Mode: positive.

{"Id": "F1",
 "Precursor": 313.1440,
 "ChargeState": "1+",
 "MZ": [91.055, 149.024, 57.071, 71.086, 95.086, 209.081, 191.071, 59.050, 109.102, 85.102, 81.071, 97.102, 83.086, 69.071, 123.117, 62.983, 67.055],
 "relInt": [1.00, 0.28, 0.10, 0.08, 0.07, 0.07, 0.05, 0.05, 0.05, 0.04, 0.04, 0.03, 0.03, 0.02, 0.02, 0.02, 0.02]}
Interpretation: Likely Benzyl butyl phthalate, CCCCOC(=O)c1ccccc1C(=O)OCc1ccccc1 or a close isomer (C19H20O4, [M+H]+). Likely class: Benzene and substituted derivatives. Confidence 0.90. Observed at 29.0 min. Collision energy 27.5.
Peaks:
  m/z 209.081 C11H13O4+
  m/z 191.071 C11H11O3+
  m/z 149.024 C8H5O3+
  m/z 109.102 C8H13+
  m/z 95.086 C7H11+
  m/z 91.055 C7H7+
  m/z 85.102 C6H13+
  m/z 71.086 C5H11+
  m/z 59.050 C3H7O+
  m/z 57.071 C4H9+
Ranked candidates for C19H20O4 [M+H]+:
  Benzyl butyl phthalate, CCCCOC(=O)c1ccccc1C(=O)OCc1ccccc1: 90%
  other: 10%

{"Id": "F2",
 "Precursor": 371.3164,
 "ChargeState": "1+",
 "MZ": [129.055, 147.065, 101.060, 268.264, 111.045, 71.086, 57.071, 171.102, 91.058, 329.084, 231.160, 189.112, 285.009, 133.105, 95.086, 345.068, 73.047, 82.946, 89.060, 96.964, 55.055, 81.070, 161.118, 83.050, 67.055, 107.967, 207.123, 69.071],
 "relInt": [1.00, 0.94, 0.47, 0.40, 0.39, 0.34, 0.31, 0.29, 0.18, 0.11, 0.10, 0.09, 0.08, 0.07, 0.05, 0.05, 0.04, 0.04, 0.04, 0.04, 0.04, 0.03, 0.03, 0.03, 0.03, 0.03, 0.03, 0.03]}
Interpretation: Tentatively Di(2-ethylhexyl) adipate, CCCCC(CC)COC(=O)CCCCC(=O)OCC(CC)CCCC (C22H42O4, [M+H]+). Confidence 0.68. Observed at 29.0 min. Collision energy 27.5.
Peaks:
  m/z 231.160 C12H23O4+
  m/z 189.112 C9H17O4+
  m/z 171.102 C9H15O3+
  m/z 147.065 C6H11O4+
  m/z 129.055 C6H9O3+
  m/z 111.045 C6H7O2+
  m/z 101.060 C5H9O2+
  m/z 95.086 C7H11+
  m/z 71.086 C5H11+
  m/z 57.071 C4H9+
Ranked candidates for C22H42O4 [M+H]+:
  Di(2-ethylhexyl) adipate, CCCCC(CC)COC(=O)CCCCC(=O)OCC(CC)CCCC: 68%
  Dioctyl adipate, CCCCCCCCOC(=O)CCCCC(=O)OCCCCCCCC: 8%
  other: 24%

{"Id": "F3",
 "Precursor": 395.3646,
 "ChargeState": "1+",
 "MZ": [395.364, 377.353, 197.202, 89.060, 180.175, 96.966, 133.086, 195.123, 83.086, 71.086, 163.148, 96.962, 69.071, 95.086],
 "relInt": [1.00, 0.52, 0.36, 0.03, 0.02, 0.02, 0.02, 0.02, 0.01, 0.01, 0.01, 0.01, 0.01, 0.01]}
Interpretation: Ion formula probably C24H47N2O2+. Confidence 0.78. Observed at 29.1 min. Collision energy 27.5.
Peaks:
  m/z 395.364 precursor
  m/z 377.353 C24H45N2O+
  m/z 197.202 C12H25N2+
  m/z 180.175 C12H22N+
Ranked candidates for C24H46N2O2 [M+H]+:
  1,14-diazacyclohexacosane-2,15-dione, O=C1CCCCCCCCCCCNC(=O)CCCCCCCCCCCN1: 35%
  other: 65%

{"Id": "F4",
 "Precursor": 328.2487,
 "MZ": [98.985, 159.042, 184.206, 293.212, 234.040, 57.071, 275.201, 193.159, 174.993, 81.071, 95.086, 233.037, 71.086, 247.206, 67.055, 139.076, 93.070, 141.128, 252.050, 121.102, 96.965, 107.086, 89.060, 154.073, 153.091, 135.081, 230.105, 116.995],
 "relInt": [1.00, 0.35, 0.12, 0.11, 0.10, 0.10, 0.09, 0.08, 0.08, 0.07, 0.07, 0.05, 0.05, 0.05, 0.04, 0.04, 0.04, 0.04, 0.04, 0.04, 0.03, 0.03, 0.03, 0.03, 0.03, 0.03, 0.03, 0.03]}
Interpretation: Ion formula probably C18H34NO4+. The spectrum may be mixed. Observed at 29.5 min. Collision energy 27.5.

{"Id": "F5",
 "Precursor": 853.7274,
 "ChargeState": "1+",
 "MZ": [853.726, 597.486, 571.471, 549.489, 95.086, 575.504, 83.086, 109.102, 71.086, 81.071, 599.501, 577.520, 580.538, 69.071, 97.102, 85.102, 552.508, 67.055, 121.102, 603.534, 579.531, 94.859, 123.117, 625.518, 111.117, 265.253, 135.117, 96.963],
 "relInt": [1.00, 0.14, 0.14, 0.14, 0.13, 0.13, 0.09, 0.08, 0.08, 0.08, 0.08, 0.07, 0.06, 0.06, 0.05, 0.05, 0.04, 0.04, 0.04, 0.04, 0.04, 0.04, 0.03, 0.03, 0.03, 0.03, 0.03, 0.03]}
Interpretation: The ion is C53H98NaO6+. Likely class: Glycerolipids. Confidence 0.96. Observed at 29.6 min. Collision energy 27.5.
Peaks:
  m/z 853.726 precursor
  m/z 625.518 C39H70NaO4+
  m/z 603.534 C37H72NaO4+
  m/z 571.471 C35H64NaO4+
  m/z 265.253 C18H33O+
  m/z 111.117 C8H15+
  m/z 109.102 C8H13+
  m/z 97.102 C7H13+
  m/z 95.086 C7H11+
  m/z 85.102 C6H13+
  m/z 83.086 C6H11+
  m/z 81.071 C6H9+
  m/z 71.086 C5H11+
  m/z 69.071 C5H9+
  m/z 67.055 C5H7+

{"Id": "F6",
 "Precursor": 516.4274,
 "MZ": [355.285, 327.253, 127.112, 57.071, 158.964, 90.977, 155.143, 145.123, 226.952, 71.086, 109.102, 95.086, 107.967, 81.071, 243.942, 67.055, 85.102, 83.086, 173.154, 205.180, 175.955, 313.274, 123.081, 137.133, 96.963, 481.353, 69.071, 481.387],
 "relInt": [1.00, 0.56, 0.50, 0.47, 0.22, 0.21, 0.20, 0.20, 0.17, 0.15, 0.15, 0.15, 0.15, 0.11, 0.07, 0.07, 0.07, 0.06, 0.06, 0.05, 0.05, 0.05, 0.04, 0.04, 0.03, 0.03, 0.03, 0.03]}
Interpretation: The ion is C29H58NO6+. Observed at 30.8 min. Collision energy 27.5.

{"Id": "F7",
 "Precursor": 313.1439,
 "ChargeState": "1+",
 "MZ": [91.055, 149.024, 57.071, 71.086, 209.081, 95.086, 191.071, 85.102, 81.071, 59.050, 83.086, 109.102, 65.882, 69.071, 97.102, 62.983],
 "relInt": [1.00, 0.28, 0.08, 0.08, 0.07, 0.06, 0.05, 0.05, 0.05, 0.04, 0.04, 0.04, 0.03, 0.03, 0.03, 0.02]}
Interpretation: Likely Benzyl butyl phthalate, CCCCOC(=O)c1ccccc1C(=O)OCc1ccccc1 or a close isomer (C19H20O4, [M+H]+). Likely class: Benzene and substituted derivatives. Confidence 0.90. Observed at 31.3 min. Collision energy 27.5.
Peaks:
  m/z 209.081 C11H13O4+
  m/z 191.071 C11H11O3+
  m/z 149.024 C8H5O3+
  m/z 95.086 C7H11+
  m/z 91.055 C7H7+
  m/z 85.102 C6H13+
  m/z 81.071 C6H9+
  m/z 71.086 C5H11+
  m/z 59.050 C3H7O+
  m/z 57.071 C4H9+
Ranked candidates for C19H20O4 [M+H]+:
  Benzyl butyl phthalate, CCCCOC(=O)c1ccccc1C(=O)OCc1ccccc1: 90%
  other: 10%

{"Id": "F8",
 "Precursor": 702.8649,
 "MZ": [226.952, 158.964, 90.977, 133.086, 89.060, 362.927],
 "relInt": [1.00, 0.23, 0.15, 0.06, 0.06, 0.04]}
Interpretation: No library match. No confident formula. Low-mass fragments fit 133.086 C6H13O3+, 89.060 C4H9O2+. Observed at 31.8 min. Collision energy 27.5.

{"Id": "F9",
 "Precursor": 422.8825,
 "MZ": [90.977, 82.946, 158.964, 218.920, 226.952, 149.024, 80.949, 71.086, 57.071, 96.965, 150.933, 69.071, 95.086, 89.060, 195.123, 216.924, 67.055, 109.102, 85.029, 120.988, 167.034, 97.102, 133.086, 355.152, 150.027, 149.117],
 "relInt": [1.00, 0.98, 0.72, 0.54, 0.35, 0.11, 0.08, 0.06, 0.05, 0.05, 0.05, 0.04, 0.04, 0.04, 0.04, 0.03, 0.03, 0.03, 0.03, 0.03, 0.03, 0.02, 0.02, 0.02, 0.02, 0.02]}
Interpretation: Reads as inorganic or metal-containing ion. Confidence 0.80. Observed at 32.4 min. Collision energy 27.5.

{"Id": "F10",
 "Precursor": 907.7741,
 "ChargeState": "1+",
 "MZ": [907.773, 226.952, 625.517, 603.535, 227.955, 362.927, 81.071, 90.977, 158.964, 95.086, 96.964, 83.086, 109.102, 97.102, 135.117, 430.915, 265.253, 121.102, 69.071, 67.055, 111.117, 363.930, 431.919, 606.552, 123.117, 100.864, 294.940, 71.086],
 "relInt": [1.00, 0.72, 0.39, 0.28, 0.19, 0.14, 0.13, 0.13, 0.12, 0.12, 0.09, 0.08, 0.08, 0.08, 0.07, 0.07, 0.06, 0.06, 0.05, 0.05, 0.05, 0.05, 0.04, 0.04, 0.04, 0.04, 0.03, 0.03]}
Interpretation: The ion is C57H104NaO6+. Observed at 32.6 min. Collision energy 27.5.

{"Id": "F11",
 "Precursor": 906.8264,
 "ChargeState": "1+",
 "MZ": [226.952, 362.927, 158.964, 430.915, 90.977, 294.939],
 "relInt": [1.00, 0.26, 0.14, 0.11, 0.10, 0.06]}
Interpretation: Reads as salt cluster ion (C13H13O26Na14+). Confidence 0.90. Observed at 32.6 min. Collision energy 27.5.

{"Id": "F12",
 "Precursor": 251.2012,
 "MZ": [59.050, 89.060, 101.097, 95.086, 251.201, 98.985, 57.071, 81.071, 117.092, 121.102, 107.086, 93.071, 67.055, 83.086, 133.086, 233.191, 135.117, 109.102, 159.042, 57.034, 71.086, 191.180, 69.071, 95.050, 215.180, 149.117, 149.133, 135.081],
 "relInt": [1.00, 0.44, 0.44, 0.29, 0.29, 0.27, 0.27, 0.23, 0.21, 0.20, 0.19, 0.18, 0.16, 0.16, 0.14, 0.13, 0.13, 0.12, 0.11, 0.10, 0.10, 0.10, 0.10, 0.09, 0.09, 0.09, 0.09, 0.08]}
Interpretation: C16H27O2+; most likely C16H26O2 as [M+H]+. No structure assigned. Confidence 0.77. The spectrum may be mixed. Observed at 32.8 min. Collision energy 27.5.
Peaks:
  m/z 251.201 precursor
  m/z 233.191 C16H25O+
  m/z 215.180 C16H23+
  m/z 191.180 C14H23+
  m/z 135.081 C9H11O+
  m/z 117.092 C6H13O2+
  m/z 109.102 C8H13+
  m/z 107.086 C8H11+
  m/z 101.097 C6H13O+
  m/z 95.086 C7H11+
  m/z 95.050 C6H7O+
  m/z 93.071 C7H9+
  m/z 83.086 C6H11+
  m/z 81.071 C6H9+
  m/z 71.086 C5H11+
  m/z 69.071 C5H9+
  m/z 67.055 C5H7+
  m/z 59.050 C3H7O+
  m/z 57.071 C4H9+
  m/z 57.034 C3H5O+

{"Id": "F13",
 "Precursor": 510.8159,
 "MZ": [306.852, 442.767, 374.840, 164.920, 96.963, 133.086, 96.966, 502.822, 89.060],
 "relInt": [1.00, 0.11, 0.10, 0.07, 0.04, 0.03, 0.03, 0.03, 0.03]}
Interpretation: Reads as inorganic or metal-containing ion. Confidence 0.80. Observed at 32.9 min. Collision energy 27.5.

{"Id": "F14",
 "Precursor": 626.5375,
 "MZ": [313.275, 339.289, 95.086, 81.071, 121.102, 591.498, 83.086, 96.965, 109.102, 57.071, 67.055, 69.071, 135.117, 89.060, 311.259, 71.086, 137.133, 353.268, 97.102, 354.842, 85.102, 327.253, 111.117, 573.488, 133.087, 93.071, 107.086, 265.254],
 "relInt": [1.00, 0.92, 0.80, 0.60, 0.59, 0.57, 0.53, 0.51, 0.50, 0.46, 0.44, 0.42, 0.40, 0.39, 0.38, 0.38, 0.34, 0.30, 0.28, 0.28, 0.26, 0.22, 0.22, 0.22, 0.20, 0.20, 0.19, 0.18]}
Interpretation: Ion formula probably C37H72NO6+. Observed at 32.9 min. Collision energy 27.5.
Peaks:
  m/z 313.275 C19H37O3+
  m/z 311.259 C19H35O3+
  m/z 265.254 C18H33O+
  m/z 111.117 C8H15+
  m/z 109.102 C8H13+
  m/z 107.086 C8H11+
  m/z 97.102 C7H13+
  m/z 95.086 C7H11+
  m/z 93.071 C7H9+
  m/z 85.102 C6H13+
  m/z 83.086 C6H11+
  m/z 81.071 C6H9+
  m/z 71.086 C5H11+
  m/z 69.071 C5H9+
  m/z 67.055 C5H7+
  m/z 57.071 C4H9+

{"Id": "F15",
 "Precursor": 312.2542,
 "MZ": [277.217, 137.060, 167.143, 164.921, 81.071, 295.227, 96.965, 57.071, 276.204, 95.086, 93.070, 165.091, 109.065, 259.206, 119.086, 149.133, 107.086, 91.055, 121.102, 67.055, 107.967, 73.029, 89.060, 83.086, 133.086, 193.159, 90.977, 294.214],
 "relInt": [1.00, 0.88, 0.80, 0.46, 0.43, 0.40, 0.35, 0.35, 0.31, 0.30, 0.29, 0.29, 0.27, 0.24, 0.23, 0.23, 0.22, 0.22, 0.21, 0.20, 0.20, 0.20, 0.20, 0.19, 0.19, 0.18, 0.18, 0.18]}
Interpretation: C18H34NO3+; most likely C18H30O3 as [M+NH4]+. No structure assigned. Confidence 0.80. The spectrum may be mixed. Observed at 32.9 min. Collision energy 27.5.
Peaks:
  m/z 295.227 C18H31O3+
  m/z 277.217 C18H29O2+
  m/z 259.206 C18H27O+
  m/z 193.159 C13H21O+
  m/z 167.143 C11H19O+
  m/z 165.091 C10H13O2+
  m/z 137.060 C8H9O2+
  m/z 119.086 C9H11+
  m/z 109.065 C7H9O+
  m/z 107.086 C8H11+
  m/z 95.086 C7H11+
  m/z 93.070 C7H9+
  m/z 91.055 C7H7+
  m/z 83.086 C6H11+
  m/z 81.071 C6H9+
  m/z 73.029 C3H5O2+
  m/z 67.055 C5H7+
  m/z 57.071 C4H9+
Ranked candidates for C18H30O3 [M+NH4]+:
  6-(5-octylfuran-2-yl)hexanoic acid, CCCCCCCCc1ccc(CCCCCC(=O)O)o1: 15%
  3,4-Dimethyl-5-pentyl-2-furanheptanoic acid, CCCCCc1oc(CCCCCCC(=O)O)c(C)c1C: 4%
  CCCCCCCc1oc(CCCCC(=O)O)c(C)c1C (in silico): 3%
  other: 78%

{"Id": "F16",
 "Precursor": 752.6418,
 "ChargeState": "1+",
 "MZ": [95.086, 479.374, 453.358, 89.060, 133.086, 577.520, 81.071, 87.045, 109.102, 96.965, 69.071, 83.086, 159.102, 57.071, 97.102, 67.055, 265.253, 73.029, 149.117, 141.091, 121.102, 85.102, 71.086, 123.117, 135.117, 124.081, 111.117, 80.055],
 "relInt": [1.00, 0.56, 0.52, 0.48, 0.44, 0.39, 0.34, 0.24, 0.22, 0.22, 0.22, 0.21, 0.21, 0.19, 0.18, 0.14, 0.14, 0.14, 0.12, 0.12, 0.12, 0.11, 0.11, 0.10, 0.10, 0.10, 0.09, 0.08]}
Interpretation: Ion formula probably C45H86NO7+. Observed at 32.9 min. Collision energy 27.5.
Peaks:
  m/z 479.374 C29H51O5+
  m/z 453.358 C27H49O5+
  m/z 265.253 C18H33O+
  m/z 159.102 C8H15O3+
  m/z 141.091 C8H13O2+
  m/z 111.117 C8H15+
  m/z 109.102 C8H13+
  m/z 97.102 C7H13+
  m/z 95.086 C7H11+
  m/z 87.045 C4H7O2+
  m/z 85.102 C6H13+
  m/z 83.086 C6H11+
  m/z 81.071 C6H9+
  m/z 73.029 C3H5O2+
  m/z 71.086 C5H11+
  m/z 69.071 C5H9+
  m/z 67.055 C5H7+
  m/z 57.071 C4H9+

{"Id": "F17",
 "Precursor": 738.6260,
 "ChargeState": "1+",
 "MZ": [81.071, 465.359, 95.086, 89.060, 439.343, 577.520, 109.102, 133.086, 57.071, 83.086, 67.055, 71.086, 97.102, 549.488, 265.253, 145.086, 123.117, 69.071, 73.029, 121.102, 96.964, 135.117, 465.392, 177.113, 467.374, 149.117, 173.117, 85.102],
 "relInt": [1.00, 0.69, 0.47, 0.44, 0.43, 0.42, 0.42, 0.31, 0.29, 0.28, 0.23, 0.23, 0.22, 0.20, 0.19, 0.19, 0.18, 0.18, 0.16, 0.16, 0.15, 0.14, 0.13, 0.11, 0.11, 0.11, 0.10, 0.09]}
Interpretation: Ion formula probably C44H84NO7+. Observed at 32.9 min. Collision energy 27.5.
Peaks:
  m/z 577.520 C37H69O4+
  m/z 467.374 C28H51O5+
  m/z 465.359 C28H49O5+
  m/z 439.343 C26H47O5+
  m/z 265.253 C18H33O+
  m/z 173.117 C9H17O3+
  m/z 145.086 C7H13O3+
  m/z 109.102 C8H13+
  m/z 97.102 C7H13+
  m/z 95.086 C7H11+
  m/z 85.102 C6H13+
  m/z 83.086 C6H11+
  m/z 81.071 C6H9+
  m/z 73.029 C3H5O2+
  m/z 71.086 C5H11+
  m/z 69.071 C5H9+
  m/z 67.055 C5H7+
  m/z 57.071 C4H9+

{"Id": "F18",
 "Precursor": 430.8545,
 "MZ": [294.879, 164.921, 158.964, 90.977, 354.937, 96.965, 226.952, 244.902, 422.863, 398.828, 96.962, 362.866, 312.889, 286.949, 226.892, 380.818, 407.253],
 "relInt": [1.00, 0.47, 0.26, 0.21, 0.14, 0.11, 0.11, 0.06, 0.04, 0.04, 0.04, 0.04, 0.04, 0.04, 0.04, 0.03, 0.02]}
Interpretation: Reads as inorganic or metal-containing ion. Confidence 0.80. Observed at 33.0 min. Collision energy 27.5.

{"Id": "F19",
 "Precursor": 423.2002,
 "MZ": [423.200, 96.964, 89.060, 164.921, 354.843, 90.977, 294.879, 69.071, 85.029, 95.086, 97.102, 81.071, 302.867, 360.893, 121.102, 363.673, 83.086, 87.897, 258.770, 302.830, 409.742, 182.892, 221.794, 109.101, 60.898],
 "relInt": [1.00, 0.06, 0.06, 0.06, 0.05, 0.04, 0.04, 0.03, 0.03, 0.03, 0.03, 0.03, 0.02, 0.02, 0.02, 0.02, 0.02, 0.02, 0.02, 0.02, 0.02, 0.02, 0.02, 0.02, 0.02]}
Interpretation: The ion is C20H32NaO8+. Another ion of the same compound would help confirm this. Observed at 33.1 min. Collision energy 27.5.

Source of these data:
Species: Homo sapiens
Acquired on: Thermo Q Exactive Orbitrap
Material: adipose tissue
Extract: hexane phase (neutral lipids)
Clinical group: healthy
Sample metadata: extraction phase: HEX; sample source: Gluteal WAT; chromatography: Reversed phase; Thermo Accucore C18 (150 x 2.1mm,2.6um)
Project: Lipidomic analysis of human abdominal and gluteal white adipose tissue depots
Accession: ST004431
